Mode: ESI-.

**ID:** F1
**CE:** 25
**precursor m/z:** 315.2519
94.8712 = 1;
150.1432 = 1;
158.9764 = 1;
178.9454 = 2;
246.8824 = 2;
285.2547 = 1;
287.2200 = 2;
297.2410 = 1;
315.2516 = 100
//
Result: Tentative composition C18H35O4-. A better scan would help confirm this. tR 21.2 min.

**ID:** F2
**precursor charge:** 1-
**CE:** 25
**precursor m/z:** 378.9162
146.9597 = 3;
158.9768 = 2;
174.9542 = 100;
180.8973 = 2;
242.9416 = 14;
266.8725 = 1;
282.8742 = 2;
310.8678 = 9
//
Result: Likely inorganic or metal-containing ion. Confidence 0.80. tR 21.2 min.

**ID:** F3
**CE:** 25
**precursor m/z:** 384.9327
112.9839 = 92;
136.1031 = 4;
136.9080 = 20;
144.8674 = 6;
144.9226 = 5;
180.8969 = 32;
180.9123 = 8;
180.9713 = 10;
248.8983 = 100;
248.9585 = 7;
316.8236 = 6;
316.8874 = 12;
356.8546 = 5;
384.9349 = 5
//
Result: Likely inorganic or metal-containing ion. Confidence 0.80. tR 21.2 min.

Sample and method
Organism: Mus musculus
Instrument: Thermo Q Exactive Plus Orbitrap
This injection: method: negative mode, reversed phase C18; time: 16 weeks; material: liver; treatment: normal diet; genotype: LBP overexpression knock-in (LBP KI/KI); chromatography: Reversed phase; ACQUITY UPLC CSH C18 (100 x 2.1mm,1.7um)
Project: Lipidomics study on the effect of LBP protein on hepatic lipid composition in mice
